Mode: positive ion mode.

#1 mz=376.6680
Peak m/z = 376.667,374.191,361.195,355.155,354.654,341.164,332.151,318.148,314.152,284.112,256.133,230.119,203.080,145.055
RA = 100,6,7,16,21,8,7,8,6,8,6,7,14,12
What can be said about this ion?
Likely inorganic or metal-containing ion. This scan alone may not settle the call. Retention time: 217 s.

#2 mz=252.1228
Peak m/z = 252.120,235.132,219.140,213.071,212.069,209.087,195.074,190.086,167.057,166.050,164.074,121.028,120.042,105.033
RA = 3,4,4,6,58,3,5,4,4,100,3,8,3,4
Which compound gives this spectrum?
Ion C13H18NO4+, likely [M+H]+ of C13H17NO4; structure open. Retention time: 209 s.
Possible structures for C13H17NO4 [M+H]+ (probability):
Cladosporiumin K, CC(C)=C1NC(=O)C2=C1OC(CC(C)O)CC2=O 14%
Cladosporiumin E, CC(C)=C1NC(=O)C(C(=O)C=CCC(C)O)=C1O 5%
not listed 81%
Peak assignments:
121.028 = C7H5O2+
166.050 = C8H8NO3+
190.086 = C11H12NO2+
252.120 = C13H18NO4+ precursor

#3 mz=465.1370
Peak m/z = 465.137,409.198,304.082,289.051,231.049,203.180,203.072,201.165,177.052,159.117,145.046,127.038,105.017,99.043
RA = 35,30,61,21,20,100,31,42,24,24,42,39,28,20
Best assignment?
Ion formula probably C20H26NaO11+. This scan alone may not settle the call. Retention time: 205 s.

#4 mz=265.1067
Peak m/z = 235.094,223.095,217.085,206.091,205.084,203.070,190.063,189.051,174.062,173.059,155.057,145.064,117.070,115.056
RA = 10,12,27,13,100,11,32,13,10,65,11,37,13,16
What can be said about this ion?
Ion formula C14H17O5+; adduct and structure open. This scan alone may not settle the call. Retention time: 212 s.
Peak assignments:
117.070 = C9H9+
145.064 = C10H9O+
173.059 = C11H9O2+
205.084 = C12H13O3+
217.085 = C13H13O3+
223.095 = C12H15O4+

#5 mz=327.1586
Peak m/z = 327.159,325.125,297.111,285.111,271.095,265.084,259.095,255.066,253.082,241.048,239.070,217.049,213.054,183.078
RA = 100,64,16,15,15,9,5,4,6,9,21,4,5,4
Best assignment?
Ion C20H23O4+, likely [M+H]+ of C20H22O4; structure open. Retention time: 208 s.
Possible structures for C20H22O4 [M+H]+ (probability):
Dentatin, C=CC(C)(C)c1c2c(c(OC)c3ccc(=O)oc13)C=CC(C)(C)O2 28%
C=CC(C)(C)c1c(OC)c2c(c3ccc(=O)oc13)OC(C)(C)C=C2 17%
not listed 55%
Peak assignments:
213.054 = C13H9O3+
217.049 = C12H9O4+
239.070 = C15H11O3+
241.048 = C14H9O4+
259.095 = C15H15O4+
265.084 = C17H13O3+
271.095 = C16H15O4+
285.111 = C17H17O4+
297.111 = C18H17O4+
327.159 = C20H23O4+ precursor

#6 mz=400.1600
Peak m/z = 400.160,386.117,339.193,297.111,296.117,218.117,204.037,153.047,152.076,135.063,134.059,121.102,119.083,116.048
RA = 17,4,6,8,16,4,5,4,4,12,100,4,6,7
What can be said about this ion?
Ion formula probably C18H26NO9+. This scan alone may not settle the call. Retention time: 221 s.
Peak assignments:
116.048 = C8H6N+
134.059 = C8H8NO+
400.160 = C18H26NO9+ precursor

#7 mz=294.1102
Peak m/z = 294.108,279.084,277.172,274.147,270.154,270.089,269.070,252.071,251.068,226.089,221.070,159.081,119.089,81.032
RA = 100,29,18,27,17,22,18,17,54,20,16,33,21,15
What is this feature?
Ion formula probably C16H17NNaO3+. This scan alone may not settle the call. Retention time: 205 s.

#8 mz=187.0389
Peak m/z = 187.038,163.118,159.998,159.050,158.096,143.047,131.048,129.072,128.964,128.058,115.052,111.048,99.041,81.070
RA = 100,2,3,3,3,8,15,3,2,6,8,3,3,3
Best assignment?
Tentatively Psoralen, O=c1ccc2cc3ccoc3cc2o1 or a related isomer (C11H6O3, [M+H]+). Retention time: 219 s.

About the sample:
Organism: Citrus sinensis
Mass spectrometer: maXis 4G
Preparation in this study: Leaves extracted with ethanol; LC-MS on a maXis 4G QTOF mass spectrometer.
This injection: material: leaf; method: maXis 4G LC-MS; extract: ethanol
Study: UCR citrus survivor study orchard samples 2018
